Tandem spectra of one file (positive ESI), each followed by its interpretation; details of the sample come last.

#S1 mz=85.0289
dominant (>60%):
85.0289 [C4H5O2+ precursor]
major (25-60%):
57.0342 [C3H5O+ loss of CO]
minor (5-25%):
55.0185 [C3H3O+ loss of CH2O] 68.0501
trace (<5%):
56.0502 56.9654 67.0171 [C4H3O+ loss of H2O] 67.0549
-> C4H5O2+; most likely C4H4O2 as [M+H]+. No structure assigned. Estimated probability 0.84. It comes off at 131 s.
Chance of each structure for C4H4O2 [M+H]+: 2(5H)-Furanone, O=C1C=CCO1 (0.19); not listed (0.81)

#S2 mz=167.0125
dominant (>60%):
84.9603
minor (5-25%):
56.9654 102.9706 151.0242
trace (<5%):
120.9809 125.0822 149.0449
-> Reads as calcium adduct ion (CaC5H7N2O2+). Estimated probability 0.59. It comes off at 131 s.

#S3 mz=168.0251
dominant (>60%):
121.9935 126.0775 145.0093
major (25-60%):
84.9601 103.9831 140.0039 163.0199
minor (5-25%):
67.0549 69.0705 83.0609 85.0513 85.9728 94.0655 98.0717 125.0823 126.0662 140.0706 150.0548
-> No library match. No formula scored well. It comes off at 131 s.

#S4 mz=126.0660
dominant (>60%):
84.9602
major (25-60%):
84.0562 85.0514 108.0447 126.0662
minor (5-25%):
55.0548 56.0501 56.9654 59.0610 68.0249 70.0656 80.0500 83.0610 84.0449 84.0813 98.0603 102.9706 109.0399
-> Best ion formula, uncertain: C5H8N3O+. This ion alone may not settle the call. It comes off at 132 s.

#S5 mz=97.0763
dominant (>60%):
97.0764 [C5H9N2+ precursor]
minor (5-25%):
56.0502 [C3H6N+ loss of C2H3N] 69.0341 69.0453 [C3H5N2+ loss of C2H4] 80.0136
trace (<5%):
52.0189 [C3H2N+ loss of C2H7N] 53.0029 53.9532 55.0185 55.0548 [C4H7+ loss of CH2N2] 56.9655 68.0501 [C4H6N+ loss of CH3N] 70.0658 [C4H8N+ loss of HCN] 71.0133 80.0501 [C5H6N+ loss of NH3]
-> Best ion formula, uncertain: C5H9N2+. Estimated probability 0.85. It comes off at 135 s.

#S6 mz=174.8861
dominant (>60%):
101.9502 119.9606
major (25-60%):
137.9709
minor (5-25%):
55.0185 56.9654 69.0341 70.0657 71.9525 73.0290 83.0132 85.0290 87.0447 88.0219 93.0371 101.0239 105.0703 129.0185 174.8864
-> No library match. No formula scored well. It comes off at 136 s.

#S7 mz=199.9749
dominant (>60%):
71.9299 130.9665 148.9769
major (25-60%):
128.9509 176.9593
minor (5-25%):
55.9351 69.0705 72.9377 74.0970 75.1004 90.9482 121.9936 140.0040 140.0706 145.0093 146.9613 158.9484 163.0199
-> Likely inorganic or metal-containing ion. Estimated probability 0.80. It comes off at 137 s.

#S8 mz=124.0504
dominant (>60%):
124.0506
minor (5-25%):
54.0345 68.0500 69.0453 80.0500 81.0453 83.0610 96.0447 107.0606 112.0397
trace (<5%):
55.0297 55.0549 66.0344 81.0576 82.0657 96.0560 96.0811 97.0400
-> Best ion formula, uncertain: C5H6N3O+. The call may need more than this one scan. It comes off at 137 s.

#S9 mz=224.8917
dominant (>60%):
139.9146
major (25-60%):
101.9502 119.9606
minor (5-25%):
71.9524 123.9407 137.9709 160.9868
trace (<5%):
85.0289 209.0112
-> Likely inorganic or metal-containing ion. Estimated probability 0.80. It comes off at 137 s.

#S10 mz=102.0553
dominant (>60%):
56.9655 60.0451 [C2H6NO+ loss of C2H2O] 85.0289 [C4H5O2+ loss of NH3]
major (25-60%):
79.0184 84.0449 [C4H6NO+ loss of H2O]
minor (5-25%):
56.0502 [C3H6N+ loss of CH2O2] 57.0342 [C3H5O+ loss of CH3NO] 57.0705 58.0658 [C3H8N+ loss of CO2] 59.0611 70.0132 74.0607 [C3H8NO+ loss of CO] 84.0813 102.0553 [C4H8NO2+ precursor]
trace (<5%):
88.0236
-> Best ion formula, uncertain: C4H8NO2+. Estimated probability 0.67. It comes off at 138 s.

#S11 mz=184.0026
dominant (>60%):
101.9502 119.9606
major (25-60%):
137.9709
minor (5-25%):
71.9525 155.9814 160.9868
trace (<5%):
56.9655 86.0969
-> Likely inorganic or metal-containing ion. Estimated probability 0.80. It comes off at 138 s.

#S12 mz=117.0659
dominant (>60%):
75.0559 [C2H7N2O+ loss of C2H2O]
major (25-60%):
71.0691 72.0450 [C3H6NO+ loss of CH3NO]
minor (5-25%):
57.0342 [C3H5O+ loss of CH4N2O] 58.0658 [C3H8N+ loss of CHNO2] 59.0498 [C3H7O+ loss of CH2N2O] 59.0610 [C2H7N2+ loss of C2H2O2] 60.0450 [C2H6NO+ loss of C2H3NO] 61.0114 70.0658 71.0497 72.0814 74.0606 [C3H8NO+ loss of HNCO] 76.0762 81.0453 [C4H5N2+ loss of 2 H2O] 84.9603 100.0760 115.0544
-> C4H9N2O2+; most likely C4H8N2O2 as [M+H]+. No structure assigned. Estimated probability 0.79. It comes off at 140 s.
Chance of each structure for C4H8N2O2 [M+H]+: N-ethyl-N-nitrosoacetamide, CCN(N=O)C(C)=O (0.05); CC(=O)NNC(C)=O (0.05); not listed (0.90)

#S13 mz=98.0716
dominant (>60%):
56.0501 [C3H6N+ loss of CH2N2]
major (25-60%):
98.0717 [C4H8N3+ precursor]
minor (5-25%):
56.9654 70.0657
trace (<5%):
57.0454 [C2H5N2+ loss of C2H3N]
-> C4H8N3+; most likely C4H7N3 as [M+H]+. No structure assigned. Estimated probability 0.89. It comes off at 140 s.

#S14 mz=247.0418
dominant (>60%):
247.0422 [C7H12NaO8+ precursor]
major (25-60%):
98.9846 229.0317 [C7H10NaO7+ loss of H2O]
minor (5-25%):
173.0208
trace (<5%):
119.0191
-> C7H12NaO8+; most likely C7H12O8 as [M+Na]+. No structure assigned. This scan alone may not settle the call. Estimated probability 0.92. It comes off at 141 s.
Chance of each structure for C7H12O8 [M+Na]+: 2,3,4,5,6-pentahydroxy-7-oxoheptanoic acid, O=CC(O)C(O)C(O)C(O)C(O)C(=O)O (0.08); 2,3-dihydroxy-3-(3,4,5-trihydroxyoxolan-2-yl)propanoic acid, O=C(O)C(O)C(O)C1OC(O)C(O)C1O (0.06); 2,3,4,5-tetrahydroxyheptanedioic acid, O=C(O)CC(O)C(O)C(O)C(O)C(=O)O (0.04); not listed (0.82)

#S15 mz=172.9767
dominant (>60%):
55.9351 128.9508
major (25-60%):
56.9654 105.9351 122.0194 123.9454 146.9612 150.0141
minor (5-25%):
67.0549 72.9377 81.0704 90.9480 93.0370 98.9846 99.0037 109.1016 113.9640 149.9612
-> Reads as iron adduct ion (FeC5H6N2Na+). Estimated probability 0.92. It comes off at 141 s.

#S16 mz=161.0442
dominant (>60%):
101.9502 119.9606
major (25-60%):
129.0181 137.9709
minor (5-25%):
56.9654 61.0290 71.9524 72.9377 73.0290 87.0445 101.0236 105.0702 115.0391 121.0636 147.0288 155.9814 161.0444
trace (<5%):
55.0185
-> C6H9O5+; most likely C6H8O5 as [M+H]+. No structure assigned. Much of the strong signal is not assigned to this ion. It comes off at 143 s.

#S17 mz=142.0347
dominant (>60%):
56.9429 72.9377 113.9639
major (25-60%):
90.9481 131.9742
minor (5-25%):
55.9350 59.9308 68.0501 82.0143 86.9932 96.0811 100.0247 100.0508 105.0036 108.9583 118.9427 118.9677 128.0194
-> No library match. No formula scored well. Losses from the precursor: C2H2O to 100.0247. Small ions: 68.0501 C4H6N+. It comes off at 143 s.

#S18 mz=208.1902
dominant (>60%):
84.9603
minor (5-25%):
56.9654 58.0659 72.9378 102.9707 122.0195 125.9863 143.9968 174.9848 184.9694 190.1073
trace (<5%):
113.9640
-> Likely inorganic or metal-containing ion. Estimated probability 0.80. It comes off at 146 s.

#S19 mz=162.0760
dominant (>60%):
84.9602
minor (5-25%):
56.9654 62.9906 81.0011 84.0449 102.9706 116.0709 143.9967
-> C6H12NO4+; most likely C6H11NO4 as [M+H]+. No structure assigned. Much of the strong signal is not assigned to this ion. It comes off at 146 s.

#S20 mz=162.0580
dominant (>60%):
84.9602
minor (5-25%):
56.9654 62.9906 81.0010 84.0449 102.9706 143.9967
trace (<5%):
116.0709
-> Best ion formula, uncertain: C6H12NO2S+. Much of the strong signal is not assigned to this ion. It comes off at 147 s.

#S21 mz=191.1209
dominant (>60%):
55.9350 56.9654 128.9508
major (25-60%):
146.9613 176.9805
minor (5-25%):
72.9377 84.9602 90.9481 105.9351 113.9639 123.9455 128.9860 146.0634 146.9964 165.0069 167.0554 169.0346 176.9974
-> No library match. No formula scored well. Losses from the precursor: C2H7N to 146.0634. It comes off at 148 s.

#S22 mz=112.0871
dominant (>60%):
112.0871 [C5H10N3+ precursor]
major (25-60%):
70.0657 [C4H8N+ loss of CH2N2]
minor (5-25%):
56.0501 [C3H6N+ loss of C2H4N2] 56.9654 68.0500 [C4H6N+ loss of CH4N2] 69.0453 [C3H5N2+ loss of C2H5N] 70.0406 70.9423 71.0610 [C3H7N2+ loss of C2H3N] 84.0449 84.0561 [C3H6N3+ loss of C2H4] 84.0813 89.0025 107.0013
trace (<5%):
61.9171 94.0655 97.1366
-> C5H10N3+; most likely C5H9N3 as [M+H]+. No structure assigned. This scan alone may not settle the call. Estimated probability 0.77. It comes off at 149 s.

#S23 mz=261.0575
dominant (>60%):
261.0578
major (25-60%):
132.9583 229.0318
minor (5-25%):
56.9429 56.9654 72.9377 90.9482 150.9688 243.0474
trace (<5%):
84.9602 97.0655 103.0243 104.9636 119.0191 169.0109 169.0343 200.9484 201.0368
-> C8H14NaO8+; most likely C8H14O8 as [M+Na]+. No structure assigned. It comes off at 150 s.

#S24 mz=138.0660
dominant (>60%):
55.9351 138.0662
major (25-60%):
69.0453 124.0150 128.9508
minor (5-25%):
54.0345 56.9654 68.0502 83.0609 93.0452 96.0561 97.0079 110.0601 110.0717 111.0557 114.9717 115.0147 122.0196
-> Best ion formula, uncertain: C6H8N3O+. This ion alone may not settle the call. It comes off at 150 s.

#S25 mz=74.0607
dominant (>60%):
56.0501 [C3H6N+ loss of H2O] 74.0606 [C3H8NO+ precursor]
major (25-60%):
57.0341 [C3H5O+ loss of NH3]
trace (<5%):
57.6674 59.6573 60.6027 60.6432 60.7717 60.9977 61.6003
-> Best ion formula, uncertain: C3H8NO+. Estimated probability 0.81. It comes off at 151 s.
Chance of each structure for C3H7NO [M+H]+: N-Methylacetamide, CNC(C)=O (0.06); Propanamide, CCC(N)=O (0.06); 3-aminoprop-2-en-1-ol, NC=CCO (0.05); 2-aminoprop-2-en-1-ol, C=C(N)CO (0.05); 1-(methylideneamino)ethanol, C=NC(C)O (0.04); not listed (0.74)

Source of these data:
Source: Arabidopsis thaliana
Mass spectrometer: Q Exactive
Extract: methanol-water (1:1)
Material: leaves
Method: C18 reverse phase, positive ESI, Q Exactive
Treatment: wounding
Genotype: wild type (Col)
Time: 0 h after wounding
Setting: far-red enriched light
Data set: Athaliana WT mutant 0-6h positive mode
Repository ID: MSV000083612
